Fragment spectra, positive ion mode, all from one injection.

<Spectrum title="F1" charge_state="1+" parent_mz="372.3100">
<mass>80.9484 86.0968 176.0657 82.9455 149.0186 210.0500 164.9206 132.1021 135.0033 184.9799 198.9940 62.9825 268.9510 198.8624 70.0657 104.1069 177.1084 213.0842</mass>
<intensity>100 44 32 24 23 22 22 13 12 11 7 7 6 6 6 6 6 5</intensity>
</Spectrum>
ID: Best ion formula, uncertain: C21H42NO4+. Some main peaks are unassigned, so the spectrum may be mixed. Eluted at 0.5 min.

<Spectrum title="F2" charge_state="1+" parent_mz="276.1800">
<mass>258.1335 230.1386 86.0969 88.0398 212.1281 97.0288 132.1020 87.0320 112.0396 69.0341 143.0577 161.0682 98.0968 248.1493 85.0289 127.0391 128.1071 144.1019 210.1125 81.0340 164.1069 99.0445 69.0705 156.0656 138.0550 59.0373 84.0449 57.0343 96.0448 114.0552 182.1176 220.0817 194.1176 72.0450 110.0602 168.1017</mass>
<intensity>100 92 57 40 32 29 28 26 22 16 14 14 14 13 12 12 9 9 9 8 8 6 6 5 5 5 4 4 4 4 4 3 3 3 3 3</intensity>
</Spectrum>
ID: Reads as inorganic or metal-containing ion. This scan alone may not settle the call. Estimated probability 0.78. Eluted at 0.5 min.

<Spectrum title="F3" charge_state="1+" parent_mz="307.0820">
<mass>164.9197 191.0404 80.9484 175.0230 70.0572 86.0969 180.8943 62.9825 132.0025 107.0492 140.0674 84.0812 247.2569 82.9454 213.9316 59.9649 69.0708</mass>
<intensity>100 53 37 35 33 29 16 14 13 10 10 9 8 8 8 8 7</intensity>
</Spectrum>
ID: Small ions: 86.0969 C5H12N+, 84.0812 C5H10N+, 69.0708 C5H9+. Eluted at 0.5 min.

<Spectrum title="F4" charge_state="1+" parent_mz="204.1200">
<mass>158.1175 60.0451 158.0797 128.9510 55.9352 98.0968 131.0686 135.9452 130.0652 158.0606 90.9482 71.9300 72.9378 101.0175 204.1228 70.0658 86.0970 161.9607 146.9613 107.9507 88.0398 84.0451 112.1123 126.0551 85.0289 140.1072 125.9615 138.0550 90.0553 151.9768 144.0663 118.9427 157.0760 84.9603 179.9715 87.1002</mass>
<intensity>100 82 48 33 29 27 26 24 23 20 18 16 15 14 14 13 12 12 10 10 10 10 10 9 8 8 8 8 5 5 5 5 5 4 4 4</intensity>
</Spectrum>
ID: Reads as inorganic or metal-containing ion. This scan alone may not settle the call. Estimated probability 0.78. Eluted at 0.5 min.

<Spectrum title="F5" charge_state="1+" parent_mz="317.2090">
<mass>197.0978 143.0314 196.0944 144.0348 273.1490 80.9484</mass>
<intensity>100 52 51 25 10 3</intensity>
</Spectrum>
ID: Best ion formula, uncertain: C15H29N2O5+. This scan alone may not settle the call. Some main peaks are unassigned, so the spectrum may be mixed. Eluted at 0.6 min.

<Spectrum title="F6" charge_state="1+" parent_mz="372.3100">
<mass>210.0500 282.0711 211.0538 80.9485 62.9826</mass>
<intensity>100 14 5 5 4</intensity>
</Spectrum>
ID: Composition C21H42NO4+; not identified further. This scan alone may not settle the call. Some main peaks are unassigned, so the spectrum may be mixed. Eluted at 0.6 min.

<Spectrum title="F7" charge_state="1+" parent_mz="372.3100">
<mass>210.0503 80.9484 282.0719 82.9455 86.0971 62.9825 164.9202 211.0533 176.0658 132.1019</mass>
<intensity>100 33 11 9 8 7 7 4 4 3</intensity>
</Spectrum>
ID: Composition C21H42NO4+; not identified further. This scan alone may not settle the call. Some main peaks are unassigned, so the spectrum may be mixed. Eluted at 0.5 min.

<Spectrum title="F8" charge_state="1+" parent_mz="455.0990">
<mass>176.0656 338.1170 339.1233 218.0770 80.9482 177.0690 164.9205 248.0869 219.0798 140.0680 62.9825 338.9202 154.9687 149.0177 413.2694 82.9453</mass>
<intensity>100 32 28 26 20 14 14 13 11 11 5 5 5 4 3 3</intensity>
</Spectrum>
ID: Reads as inorganic or metal-containing ion. This scan alone may not settle the call. Estimated probability 0.78. Eluted at 0.5 min.

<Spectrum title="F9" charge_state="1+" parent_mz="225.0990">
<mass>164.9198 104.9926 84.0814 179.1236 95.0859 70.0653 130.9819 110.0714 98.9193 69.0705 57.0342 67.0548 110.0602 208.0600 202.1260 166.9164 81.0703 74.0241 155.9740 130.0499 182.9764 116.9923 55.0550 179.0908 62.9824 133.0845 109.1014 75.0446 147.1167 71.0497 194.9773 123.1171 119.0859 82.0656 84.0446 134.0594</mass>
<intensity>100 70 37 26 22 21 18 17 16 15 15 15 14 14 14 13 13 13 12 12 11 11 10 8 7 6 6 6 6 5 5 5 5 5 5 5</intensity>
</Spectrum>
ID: Reads as inorganic or metal-containing ion. This scan alone may not settle the call. Estimated probability 0.78. Eluted at 0.5 min.

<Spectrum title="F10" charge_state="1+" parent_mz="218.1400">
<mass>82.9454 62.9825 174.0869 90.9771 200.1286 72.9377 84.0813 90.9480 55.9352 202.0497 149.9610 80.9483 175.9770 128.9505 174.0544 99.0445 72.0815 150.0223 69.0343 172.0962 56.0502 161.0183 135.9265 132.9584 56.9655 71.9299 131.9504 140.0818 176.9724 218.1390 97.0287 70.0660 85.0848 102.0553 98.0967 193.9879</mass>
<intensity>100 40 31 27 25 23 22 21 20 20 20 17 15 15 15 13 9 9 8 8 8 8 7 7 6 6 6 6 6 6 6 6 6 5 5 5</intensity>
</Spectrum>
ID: Best ion formula, uncertain: C10H20NO4+. This scan alone may not settle the call. Some main peaks are unassigned, so the spectrum may be mixed. Eluted at 0.5 min.

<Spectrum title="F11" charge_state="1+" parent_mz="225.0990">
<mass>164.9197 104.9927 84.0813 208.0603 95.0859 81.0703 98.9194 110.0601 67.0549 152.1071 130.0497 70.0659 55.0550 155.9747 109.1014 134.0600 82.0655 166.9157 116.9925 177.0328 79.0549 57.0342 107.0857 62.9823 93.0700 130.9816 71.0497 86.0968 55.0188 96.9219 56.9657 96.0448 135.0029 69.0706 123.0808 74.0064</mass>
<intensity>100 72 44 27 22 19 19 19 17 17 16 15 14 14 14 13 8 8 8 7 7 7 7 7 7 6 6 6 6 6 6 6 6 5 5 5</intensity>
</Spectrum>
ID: Reads as inorganic or metal-containing ion. This scan alone may not settle the call. Estimated probability 0.78. Eluted at 0.5 min.

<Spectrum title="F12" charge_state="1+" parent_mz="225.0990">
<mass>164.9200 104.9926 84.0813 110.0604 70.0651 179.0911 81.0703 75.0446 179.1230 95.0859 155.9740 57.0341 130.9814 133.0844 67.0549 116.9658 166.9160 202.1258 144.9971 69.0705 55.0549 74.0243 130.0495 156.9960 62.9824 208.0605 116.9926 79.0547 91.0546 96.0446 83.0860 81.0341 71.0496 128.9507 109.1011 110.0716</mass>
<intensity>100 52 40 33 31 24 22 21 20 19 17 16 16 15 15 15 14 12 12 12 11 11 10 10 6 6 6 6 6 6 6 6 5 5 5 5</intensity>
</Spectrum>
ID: Reads as inorganic or metal-containing ion. This scan alone may not settle the call. Estimated probability 0.78. Eluted at 0.6 min.

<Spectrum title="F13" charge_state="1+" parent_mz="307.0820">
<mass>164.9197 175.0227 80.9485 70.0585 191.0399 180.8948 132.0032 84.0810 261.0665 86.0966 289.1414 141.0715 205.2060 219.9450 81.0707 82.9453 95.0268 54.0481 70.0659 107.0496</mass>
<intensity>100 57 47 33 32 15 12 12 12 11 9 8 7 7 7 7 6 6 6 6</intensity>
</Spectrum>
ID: Small ions: 86.0966 C5H12N+, 84.0810 C5H10N+, 81.0707 C6H9+, 70.0659 C4H8N+. Eluted at 0.5 min.

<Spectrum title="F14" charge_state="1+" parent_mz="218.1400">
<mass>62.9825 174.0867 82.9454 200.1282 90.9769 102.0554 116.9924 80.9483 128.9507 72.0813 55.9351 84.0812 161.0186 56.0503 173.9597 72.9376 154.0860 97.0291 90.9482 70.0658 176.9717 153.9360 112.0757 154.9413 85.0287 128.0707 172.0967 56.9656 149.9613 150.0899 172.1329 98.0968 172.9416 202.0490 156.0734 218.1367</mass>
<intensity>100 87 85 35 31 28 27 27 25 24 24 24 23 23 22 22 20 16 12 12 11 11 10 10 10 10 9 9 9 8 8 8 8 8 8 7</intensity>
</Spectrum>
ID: Composition C10H20NO4+; not identified further. This scan alone may not settle the call. Eluted at 0.5 min.

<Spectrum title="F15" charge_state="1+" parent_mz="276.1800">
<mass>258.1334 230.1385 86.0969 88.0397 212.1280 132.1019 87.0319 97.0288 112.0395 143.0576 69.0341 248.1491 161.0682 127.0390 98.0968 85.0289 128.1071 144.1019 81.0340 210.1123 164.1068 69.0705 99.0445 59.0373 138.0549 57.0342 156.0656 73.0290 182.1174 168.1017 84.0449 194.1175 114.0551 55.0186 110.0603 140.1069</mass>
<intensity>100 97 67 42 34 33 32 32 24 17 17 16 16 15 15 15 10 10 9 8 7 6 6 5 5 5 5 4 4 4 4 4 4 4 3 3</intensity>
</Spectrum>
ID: Reads as inorganic or metal-containing ion. This scan alone may not settle the call. Estimated probability 0.78. Eluted at 0.5 min.

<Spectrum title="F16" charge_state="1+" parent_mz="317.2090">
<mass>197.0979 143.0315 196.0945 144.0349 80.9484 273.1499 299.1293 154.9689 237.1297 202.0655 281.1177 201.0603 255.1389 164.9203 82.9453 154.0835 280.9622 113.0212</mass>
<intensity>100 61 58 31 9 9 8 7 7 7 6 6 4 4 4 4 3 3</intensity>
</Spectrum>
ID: Best ion formula, uncertain: C15H29N2O5+. This scan alone may not settle the call. Some main peaks are unassigned, so the spectrum may be mixed. Eluted at 0.5 min.

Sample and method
Organism: Papio
MS platform: Q Exactive
Preparation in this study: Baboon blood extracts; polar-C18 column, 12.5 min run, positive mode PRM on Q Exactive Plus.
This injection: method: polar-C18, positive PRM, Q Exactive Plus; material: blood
Study: Massive UTEP BB Pos PRM 04192019
